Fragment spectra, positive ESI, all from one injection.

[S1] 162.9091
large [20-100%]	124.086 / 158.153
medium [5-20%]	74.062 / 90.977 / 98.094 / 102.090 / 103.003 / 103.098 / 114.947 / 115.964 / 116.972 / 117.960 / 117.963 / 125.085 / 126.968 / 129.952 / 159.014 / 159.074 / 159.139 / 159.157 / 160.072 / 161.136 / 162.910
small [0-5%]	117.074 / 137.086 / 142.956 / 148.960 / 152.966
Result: No formula scored well. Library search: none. RT 16.0 min.

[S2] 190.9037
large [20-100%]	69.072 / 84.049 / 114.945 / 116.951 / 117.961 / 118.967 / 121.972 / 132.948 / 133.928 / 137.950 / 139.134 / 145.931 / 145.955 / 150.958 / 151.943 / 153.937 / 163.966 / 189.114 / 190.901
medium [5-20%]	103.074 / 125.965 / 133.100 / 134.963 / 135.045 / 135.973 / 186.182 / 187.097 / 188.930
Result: Reads as inorganic or metal-containing ion. Estimated probability 0.65. RT 16.1 min.

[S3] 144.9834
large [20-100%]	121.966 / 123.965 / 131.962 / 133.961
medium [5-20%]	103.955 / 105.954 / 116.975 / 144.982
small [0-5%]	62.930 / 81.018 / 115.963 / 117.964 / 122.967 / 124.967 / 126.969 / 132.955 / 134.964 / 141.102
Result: Reads as inorganic or metal-containing ion. Estimated probability 0.80. RT 16.2 min.

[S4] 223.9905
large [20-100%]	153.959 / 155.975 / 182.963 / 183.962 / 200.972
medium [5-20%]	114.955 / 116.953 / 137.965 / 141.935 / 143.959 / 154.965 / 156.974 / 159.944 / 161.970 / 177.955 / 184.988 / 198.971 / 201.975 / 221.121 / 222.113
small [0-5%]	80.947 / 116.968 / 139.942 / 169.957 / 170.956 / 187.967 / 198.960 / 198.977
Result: Reads as inorganic or metal-containing ion. Estimated probability 0.65. RT 16.1 min.

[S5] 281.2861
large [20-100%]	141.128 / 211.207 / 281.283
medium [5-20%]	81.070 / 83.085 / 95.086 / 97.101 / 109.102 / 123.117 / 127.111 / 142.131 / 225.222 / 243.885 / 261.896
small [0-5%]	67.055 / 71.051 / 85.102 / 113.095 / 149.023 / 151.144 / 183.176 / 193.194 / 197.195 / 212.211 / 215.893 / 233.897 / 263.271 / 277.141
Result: Best ion formula, uncertain: C19H37O+. Estimated probability 0.89. RT 16.1 min.
Candidates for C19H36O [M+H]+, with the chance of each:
- nonadec-7-en-9-one, CCCCCCC=CC(=O)CCCCCCCCCC: 0.30
- not listed: 0.70
Peaks:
- 67.055 C5H7+
- 81.070 C6H9+
- 83.085 C6H11+
- 95.086 C7H11+
- 97.101 C7H13+
- 109.102 C8H13+
- 123.117 C9H15+
- 141.128 C9H17O+
- 211.207 C14H27O+ (loss of C5H10)
- 225.222 C15H29O+ (loss of C4H8)
- 281.283 precursor

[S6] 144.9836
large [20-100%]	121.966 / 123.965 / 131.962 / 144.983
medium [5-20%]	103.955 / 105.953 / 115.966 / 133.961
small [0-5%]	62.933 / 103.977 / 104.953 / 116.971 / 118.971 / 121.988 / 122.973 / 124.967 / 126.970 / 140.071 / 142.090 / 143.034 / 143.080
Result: Reads as inorganic or metal-containing ion. Estimated probability 0.80. RT 16.1 min.

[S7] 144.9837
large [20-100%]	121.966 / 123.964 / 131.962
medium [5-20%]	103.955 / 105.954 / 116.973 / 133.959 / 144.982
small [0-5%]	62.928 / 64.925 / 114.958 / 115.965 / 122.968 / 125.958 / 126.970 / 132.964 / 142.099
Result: Reads as inorganic or metal-containing ion. Estimated probability 0.80. RT 16.0 min.

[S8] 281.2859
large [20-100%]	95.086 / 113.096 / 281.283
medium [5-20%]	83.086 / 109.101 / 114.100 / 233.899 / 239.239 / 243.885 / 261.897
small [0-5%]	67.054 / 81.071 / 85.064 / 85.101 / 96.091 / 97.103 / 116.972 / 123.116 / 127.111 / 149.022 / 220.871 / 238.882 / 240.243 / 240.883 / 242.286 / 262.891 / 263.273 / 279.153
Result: Best ion formula, uncertain: C19H37O+. Estimated probability 0.88. RT 16.1 min.
Candidates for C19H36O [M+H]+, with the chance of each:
- nonadec-4-en-6-one, CCCC=CC(=O)CCCCCCCCCCCCC: 0.29
- nonadec-2-en-4-one, CC=CC(=O)CCCCCCCCCCCCCCC: 0.06
- nonadec-7-en-9-one, CCCCCCC=CC(=O)CCCCCCCCCC: 0.03
- not listed: 0.62
Peaks:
- 83.086 C6H11+
- 95.086 C7H11+
- 109.101 C8H13+
- 113.096 C7H13O+
- 263.273 C19H35+ (loss of H2O)
- 281.283 precursor

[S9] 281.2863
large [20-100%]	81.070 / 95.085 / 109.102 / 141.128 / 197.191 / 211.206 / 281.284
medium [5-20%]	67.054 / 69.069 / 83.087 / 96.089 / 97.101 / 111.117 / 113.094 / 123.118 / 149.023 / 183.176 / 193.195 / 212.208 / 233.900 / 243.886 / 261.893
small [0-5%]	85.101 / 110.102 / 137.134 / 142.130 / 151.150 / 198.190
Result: Best ion formula, uncertain: C19H37O+. Estimated probability 0.89. RT 16.0 min.
Candidates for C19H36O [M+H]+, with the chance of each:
- nonadec-7-en-9-one, CCCCCCC=CC(=O)CCCCCCCCCC: 0.30
- not listed: 0.70
Peaks:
- 67.054 C5H7+
- 69.069 C5H9+
- 81.070 C6H9+
- 85.101 C6H13+
- 95.085 C7H11+
- 97.101 C7H13+
- 109.102 C8H13+
- 111.117 C8H15+
- 123.118 C9H15+
- 137.134 C10H17+
- 141.128 C9H17O+
- 193.195 C14H25+ (loss of C5H12O)
- 197.191 C13H25O+ (loss of C6H12)
- 211.206 C14H27O+ (loss of C5H10)
- 281.284 precursor

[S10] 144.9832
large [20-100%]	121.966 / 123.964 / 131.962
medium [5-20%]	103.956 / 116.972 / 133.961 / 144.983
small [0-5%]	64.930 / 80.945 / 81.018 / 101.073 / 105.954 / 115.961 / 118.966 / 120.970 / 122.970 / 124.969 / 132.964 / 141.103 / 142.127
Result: Reads as inorganic or metal-containing ion. Estimated probability 0.80. RT 16.1 min.

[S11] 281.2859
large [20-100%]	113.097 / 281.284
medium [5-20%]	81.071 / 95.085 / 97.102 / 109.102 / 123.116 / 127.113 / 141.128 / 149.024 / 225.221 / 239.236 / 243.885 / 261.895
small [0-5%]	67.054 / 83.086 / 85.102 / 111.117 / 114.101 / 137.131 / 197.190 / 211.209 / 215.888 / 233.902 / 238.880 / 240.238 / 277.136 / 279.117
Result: Best ion formula, uncertain: C19H37O+. Estimated probability 0.88. RT 16.1 min.
Candidates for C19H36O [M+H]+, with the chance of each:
- nonadec-4-en-6-one, CCCC=CC(=O)CCCCCCCCCCCCC: 0.29
- nonadec-2-en-4-one, CC=CC(=O)CCCCCCCCCCCCCCC: 0.06
- nonadec-7-en-9-one, CCCCCCC=CC(=O)CCCCCCCCCC: 0.03
- not listed: 0.62
Peaks:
- 67.054 C5H7+
- 81.071 C6H9+
- 83.086 C6H11+
- 85.102 C6H13+
- 95.085 C7H11+
- 97.102 C7H13+
- 109.102 C8H13+
- 111.117 C8H15+
- 113.097 C7H13O+
- 127.113 C8H15O+
- 141.128 C9H17O+
- 197.190 C13H25O+ (loss of C6H12)
- 225.221 C15H29O+ (loss of C4H8)
- 281.284 precursor

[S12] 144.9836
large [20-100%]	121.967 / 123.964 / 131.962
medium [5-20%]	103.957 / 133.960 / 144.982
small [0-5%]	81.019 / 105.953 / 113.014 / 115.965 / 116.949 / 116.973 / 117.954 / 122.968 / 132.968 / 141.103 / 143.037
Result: Reads as inorganic or metal-containing ion. Estimated probability 0.80. RT 16.1 min.

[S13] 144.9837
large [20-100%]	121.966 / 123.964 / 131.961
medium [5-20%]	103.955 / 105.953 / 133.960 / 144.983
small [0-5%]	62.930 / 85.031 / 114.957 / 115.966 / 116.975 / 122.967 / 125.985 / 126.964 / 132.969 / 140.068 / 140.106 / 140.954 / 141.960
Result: Reads as inorganic or metal-containing ion. Estimated probability 0.80. RT 16.0 min.

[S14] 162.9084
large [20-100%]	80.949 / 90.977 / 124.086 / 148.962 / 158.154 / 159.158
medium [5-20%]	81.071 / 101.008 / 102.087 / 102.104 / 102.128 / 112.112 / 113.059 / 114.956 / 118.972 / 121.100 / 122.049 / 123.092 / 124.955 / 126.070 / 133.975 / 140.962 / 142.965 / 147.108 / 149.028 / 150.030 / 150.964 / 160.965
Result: No formula scored well. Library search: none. RT 16.0 min.

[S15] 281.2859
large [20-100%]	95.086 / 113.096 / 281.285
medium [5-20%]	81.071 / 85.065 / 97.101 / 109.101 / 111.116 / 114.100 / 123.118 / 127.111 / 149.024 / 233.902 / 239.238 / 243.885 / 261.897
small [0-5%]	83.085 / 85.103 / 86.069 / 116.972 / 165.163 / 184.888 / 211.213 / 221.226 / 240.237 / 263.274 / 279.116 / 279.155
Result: Best ion formula, uncertain: C19H37O+. Estimated probability 0.88. RT 16.1 min.
Candidates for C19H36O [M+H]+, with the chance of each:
- nonadec-4-en-6-one, CCCC=CC(=O)CCCCCCCCCCCCC: 0.29
- nonadec-2-en-4-one, CC=CC(=O)CCCCCCCCCCCCCCC: 0.06
- nonadec-7-en-9-one, CCCCCCC=CC(=O)CCCCCCCCCC: 0.03
- not listed: 0.62
Peaks:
- 83.085 C6H11+
- 85.065 C5H9O+
- 95.086 C7H11+
- 97.101 C7H13+
- 109.101 C8H13+
- 111.116 C8H15+
- 113.096 C7H13O+
- 127.111 C8H15O+
- 239.238 C16H31O+ (loss of C3H6)
- 263.274 C19H35+ (loss of H2O)
- 281.285 precursor

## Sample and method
Instrument: Maxis II HD Bruker q-TOF
Preparation in this study: Natural product library plate 15 injected at 5 or 10 uL; Bruker Maxis II HD q-TOF, data-dependent MS/MS with varied filtering windows.
Method: filtering window 9 Da
Material: NIH natural products library plate 15
Study: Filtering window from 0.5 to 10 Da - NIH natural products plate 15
